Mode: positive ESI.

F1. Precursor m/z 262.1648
strong (>30%): 151.039 159.081 [C11H11O+] 245.137 [C12H21O5+ (NH3 lost)]
medium (5-30%): 57.070 [C4H9+] 81.070 [C6H9+] 83.086 [C6H11+] 93.070 [C7H9+] 107.049 [C7H7O+] 121.101 [C9H13+] 123.044 [C7H7O2+] 131.086 [C10H11+] 135.081 [C9H11O+] 139.111 [C9H15O+] 163.111 [C11H15O+ (CH9NO4 lost)] 175.027 186.150 [C10H20NO2+ (C2H4O3 lost)] 187.076 239.039
ID: Ion formula probably C12H24NO5+. Estimated probability 0.75. Elutes at 2.4 min.

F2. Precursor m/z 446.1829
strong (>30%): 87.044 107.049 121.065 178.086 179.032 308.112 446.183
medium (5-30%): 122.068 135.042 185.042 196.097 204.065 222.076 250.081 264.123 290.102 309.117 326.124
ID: Small ions: 121.065 C8H9O+, 107.049 C7H7O+, 87.044 C4H7O2+. No confident formula. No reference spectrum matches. Elutes at 2.4 min.

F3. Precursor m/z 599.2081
strong (>30%): 205.047 [C9H10NaO4+] 249.112 [C14H17O4+] 599.210 [precursor]
medium (5-30%): 206.050 219.063 [C10H12NaO4+] 250.115
weak (<5%): 233.117 251.129 267.123 341.100 [C17H18NaO6+]
ID: Ion C29H36NaO12+, likely [M+Na]+ of C29H36O12; structure open. Estimated probability 0.71. Elutes at 2.5 min.

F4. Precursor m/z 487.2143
strong (>30%): 487.215 [precursor]
medium (5-30%): 163.039 [C9H7O3+] 325.068 335.094 [C11H20NaO10+] 351.068
weak (<5%): 69.034 [C4H5O+] 85.029 [C4H5O2+] 137.060 [C8H9O2+] 140.068 167.107 [C10H15O2+] 185.042 [C6H10NaO5+] 189.016 196.882 219.101 [C13H15O3+] 326.072 352.072 355.173 [C16H28NaO7+]
ID: Ion C21H36NaO11+, likely [M+Na]+ of C21H36O11; structure open. Estimated probability 0.86. Elutes at 2.6 min.

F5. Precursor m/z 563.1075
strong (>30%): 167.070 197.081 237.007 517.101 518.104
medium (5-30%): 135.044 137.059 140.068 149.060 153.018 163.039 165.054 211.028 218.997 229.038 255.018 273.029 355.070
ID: Precursor loses CH2O2 to 517.101. No confident formula. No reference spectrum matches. Elutes at 2.6 min.

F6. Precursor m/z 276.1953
strong (>30%): 276.195 [precursor]
medium (5-30%): 122.096 [C8H12N+] 167.107 [C10H15O2+]
weak (<5%): 85.065 [C5H9O+] 95.086 [C7H11+] 107.049 [C7H7O+] 107.085 [C8H11+] 108.081 [C7H10N+] 110.096 [C7H12N+] 121.101 [C9H13+] 139.112 [C9H15O+] 149.096 [C10H13O+] 168.110 173.133 [C13H17+] 213.112 217.083 231.137 [C15H19O2+ (C2H7N lost)] 241.106
ID: Ion C17H26NO2+, likely [M+H]+ of C17H25NO2; structure open. Estimated probability 0.82. Elutes at 2.7 min.
Structure candidates for C17H25NO2 [M+H]+, most likely first: CC1=CC(CC(C)C2C=CCCN3CCCC23)OC1=O: 0.23; CCC1C2CCCCN3C2CCC3C12OC(=O)C=C2C: 0.03; not listed: 0.74

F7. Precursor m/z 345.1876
strong (>30%): 165.055 [C9H9O3+] 345.189 [precursor]
medium (5-30%): 107.049 [C7H7O+] 121.065 [C8H9O+] 131.049 [C9H7O+] 137.060 [C8H9O2+] 147.044 [C9H7O2+] 149.060 [C9H9O2+] 161.060 [C10H9O2+] 163.039 163.075 [C10H11O2+] 177.091 [C11H13O2+] 179.071 [C10H11O3+]
weak (<5%): 119.050 [C8H7O+] 151.075 [C9H11O2+] 166.058 245.070 328.285
ID: Ion formula probably C15H30NaO7+. Another ion of the same compound would help confirm this. Estimated probability 0.64. Elutes at 2.7 min.

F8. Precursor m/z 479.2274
strong (>30%): 107.049 [C7H7O+] 147.044 [C9H7O2+]
medium (5-30%): 108.052 133.065 [C9H9O+] 147.080 [C10H11O+] 163.039 [C9H7O3+] 187.112 [C13H15O+] 281.153 [C19H21O2+]
weak (<5%): 145.065 161.096 165.055 188.115
ID: Tentatively OCC1OC(OC(CCc2ccc(O)cc2)CC(O)CCc2ccc(O)cc2)C(O)C(O)C1O or a related isomer (C25H34O9, [M+H]+). Estimated probability 0.51. Elutes at 2.8 min.
Structure candidates for C25H34O9 [M+H]+, most likely first: OCC1OC(OC(CCc2ccc(O)cc2)CC(O)CCc2ccc(O)cc2)C(O)C(O)C1O: 0.18; not listed: 0.82

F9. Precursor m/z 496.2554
strong (>30%): 107.049 [C7H7O+]
medium (5-30%): 108.052 133.065 [C9H9O+] 147.080 [C10H11O+] 187.112 [C13H15O+] 281.153
weak (<5%): 161.096 [C11H13O+] 188.115 282.157
ID: Tentatively OCC1OC(OC(CCc2ccc(O)cc2)CC(O)CCc2ccc(O)cc2)C(O)C(O)C1O or a related isomer (C25H34O9, [M+NH4]+). Estimated probability 0.52. Elutes at 2.8 min.
Structure candidates for C25H34O9 [M+NH4]+, most likely first: OCC1OC(OC(CCc2ccc(O)cc2)CC(O)CCc2ccc(O)cc2)C(O)C(O)C1O: 0.52; OCC1OC(OC(CCc2ccc(O)cc2)C(O)CCCc2ccc(O)cc2)C(O)C(O)C1O: 0.06; not listed: 0.42

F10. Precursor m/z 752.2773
strong (>30%): 153.018 [C7H5O4+] 401.123 [C21H21O8+]
medium (5-30%): 154.021 231.101 [C14H15O3+] 249.112 [C14H17O4+] 402.128
weak (<5%): 167.071 181.049 [C9H9O4+]
ID: Ion formula probably C35H46NO17+. Estimated probability 0.72. Elutes at 2.8 min.

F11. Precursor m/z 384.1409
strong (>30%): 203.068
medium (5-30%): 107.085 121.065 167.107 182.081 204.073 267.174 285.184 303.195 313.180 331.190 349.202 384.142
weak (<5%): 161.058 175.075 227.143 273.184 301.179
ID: Small ions: 121.065 C8H9O+, 107.085 C8H11+. Formula candidates: C17H26N3O3S2+ (78% of fragment height). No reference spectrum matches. Elutes at 3.1 min.

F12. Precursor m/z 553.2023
strong (>30%): 121.065 [C8H9O+] 137.060 [C8H9O2+] 147.044 [C9H7O2+] 161.060 [C10H9O2+] 179.070 [C10H11O3+] 203.070 [C12H11O3+] 310.119 [C19H18O4+•] 327.122 [C19H19O5+] 328.130 [C19H20O5+•]
medium (5-30%): 131.049 [C9H7O+] 151.039 [C8H7O3+] 175.076 [C11H11O2+] 180.074 204.077 [C12H12O3+•] 265.086 [C17H13O3+] 277.085 [C18H13O3+] 309.112 [C19H17O4+] 340.130 [C20H20O5+•]
ID: Ion formula probably C30H33O10+. Estimated probability 0.77. Elutes at 3.2 min.

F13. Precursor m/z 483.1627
strong (>30%): 140.068 153.018 [C7H5O4+] 483.162 [precursor]
medium (5-30%): 85.029 [C4H5O2+] 137.060 [C8H9O2+] 154.022 408.119
weak (<5%): 121.065 129.054 138.063
ID: Ion C24H28NaO9+, likely [M+Na]+ of C24H28O9; structure open. Another ion of the same compound would help confirm this. Estimated probability 0.77. Elutes at 3.2 min.

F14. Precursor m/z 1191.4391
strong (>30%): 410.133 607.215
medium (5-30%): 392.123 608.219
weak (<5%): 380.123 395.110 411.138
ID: Ion formula probably C62H72NaO22+. Another ion of the same compound would help confirm this. Much of the strong signal is not assigned to this ion. Elutes at 3.2 min.

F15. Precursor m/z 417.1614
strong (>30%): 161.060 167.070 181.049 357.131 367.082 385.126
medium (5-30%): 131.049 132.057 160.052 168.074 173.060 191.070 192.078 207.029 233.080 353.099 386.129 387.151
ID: Formula candidates: C16H25N4O9+ (83% of fragment height). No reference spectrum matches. Elutes at 3.3 min.

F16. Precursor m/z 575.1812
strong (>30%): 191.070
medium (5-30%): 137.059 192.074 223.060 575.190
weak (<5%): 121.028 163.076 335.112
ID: Formula candidates: C34H27N2O7+ (94% of fragment height). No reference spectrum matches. Elutes at 3.4 min.

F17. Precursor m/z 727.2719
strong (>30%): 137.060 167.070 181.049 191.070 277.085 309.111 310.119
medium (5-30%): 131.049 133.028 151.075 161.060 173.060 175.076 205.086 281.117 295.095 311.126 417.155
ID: Formula candidates: C34H48O15P+ (100% of fragment height). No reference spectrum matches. Elutes at 3.6 min.

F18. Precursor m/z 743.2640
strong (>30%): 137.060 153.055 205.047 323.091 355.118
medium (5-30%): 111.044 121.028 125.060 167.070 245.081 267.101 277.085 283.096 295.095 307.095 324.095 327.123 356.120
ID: Small ions: 153.055 C8H9O3+. No confident formula. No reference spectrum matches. Elutes at 3.8 min.

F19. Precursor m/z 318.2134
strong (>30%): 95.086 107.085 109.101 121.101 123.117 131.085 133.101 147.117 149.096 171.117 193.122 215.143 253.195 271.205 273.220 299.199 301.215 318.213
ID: Small ions: 149.096 C10H13O+, 147.117 C11H15+, 133.101 C10H13+, 123.117 C9H15+, 121.101 C9H13+, 109.101 C8H13+, 107.085 C8H11+, 95.086 C7H11+. No confident formula. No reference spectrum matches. Elutes at 3.8 min.

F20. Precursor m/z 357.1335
strong (>30%): 95.085 [C7H11+] 109.101 [C8H13+] 137.060 [C8H9O2+] 145.101 [C11H13+] 297.184 298.188 307.095 [C19H15O4+ (CH6O2 lost)]
medium (5-30%): 67.055 [C5H7+] 93.070 [C7H9+] 105.070 [C8H9+] 107.086 [C8H11+] 151.076 [C9H11O2+] 251.179 289.086 [C19H13O3+ (CH8O3 lost)] 299.199 321.112 [C20H17O4+ (2 H2O lost)] 339.122 [C20H19O5+ (H2O lost)] 357.133 [precursor]
ID: Ion formula probably C20H21O6+. Estimated probability 0.58. Elutes at 3.9 min.
Structure candidates for C20H20O6 [M+H]+, most likely first: Balanophonin, COc1cc(C2Oc3c(OC)cc(C=CC=O)cc3C2CO)ccc1O: 0.39; not listed: 0.61

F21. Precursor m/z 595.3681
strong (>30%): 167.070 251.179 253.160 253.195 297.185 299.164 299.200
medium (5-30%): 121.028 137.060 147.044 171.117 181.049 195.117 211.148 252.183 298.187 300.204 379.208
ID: Small ions: 171.117 C13H15+. No confident formula. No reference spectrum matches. Elutes at 4.0 min.

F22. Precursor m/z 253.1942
strong (>30%): 197.132 [C15H17+ (C4H8 lost)] 213.091 253.195 [precursor]
medium (5-30%): 95.086 [C7H11+] 107.049 109.101 [C8H13+] 129.070 [C10H9+] 131.086 [C10H11+] 133.101 [C10H13+] 135.044 143.086 [C11H11+] 155.086 [C12H11+ (C7H14 lost)] 157.102 [C12H13+ (C7H12 lost)] 169.101 [C13H13+ (C6H12 lost)] 171.117 [C13H15+ (C6H10 lost)] 183.117 [C14H15+ (C5H10 lost)] 211.148 [C16H19+ (C3H6 lost)] 238.172 [C18H22+•]
ID: Ion formula probably C19H25+. Estimated probability 0.53. Elutes at 4.0 min.

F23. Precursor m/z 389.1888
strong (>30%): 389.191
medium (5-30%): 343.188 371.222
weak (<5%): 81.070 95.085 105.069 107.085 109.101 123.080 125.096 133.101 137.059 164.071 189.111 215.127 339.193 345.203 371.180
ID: Small ions: 133.101 C10H13+, 109.101 C8H13+, 107.085 C8H11+, 105.069 C8H9+, 95.085 C7H11+, 81.070 C6H9+. No confident formula. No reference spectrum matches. Elutes at 4.0 min.

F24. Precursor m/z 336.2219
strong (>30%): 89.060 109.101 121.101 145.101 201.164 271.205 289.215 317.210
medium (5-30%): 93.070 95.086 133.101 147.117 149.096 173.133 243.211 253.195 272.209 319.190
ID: Small ions: 173.133 C13H17+, 147.117 C11H15+, 145.101 C11H13+, 133.101 C10H13+, 121.101 C9H13+, 109.101 C8H13+, 95.086 C7H11+, 93.070 C7H9+, 89.060 C4H9O2+. Possible markers: 89.060 (polyethylene glycol unit). No confident formula. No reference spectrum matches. Elutes at 4.1 min.

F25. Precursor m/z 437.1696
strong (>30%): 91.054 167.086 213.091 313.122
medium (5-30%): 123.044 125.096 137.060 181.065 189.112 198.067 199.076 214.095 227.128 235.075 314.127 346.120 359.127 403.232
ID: Small ions: 125.096 C8H13O+, 91.054 C7H7+. Possible markers: 91.054 (benzyl or tropylium). Formula candidates: C24H25N2O6+ (95% of fragment height). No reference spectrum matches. Elutes at 4.1 min.

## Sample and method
Organism: Mus musculus
Acquired on: Q Exactive
Preparation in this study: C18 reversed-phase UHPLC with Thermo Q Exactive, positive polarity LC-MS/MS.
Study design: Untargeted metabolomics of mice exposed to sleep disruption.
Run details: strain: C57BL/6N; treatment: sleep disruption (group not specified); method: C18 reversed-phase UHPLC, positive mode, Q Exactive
Data set: ONR MouseStudy
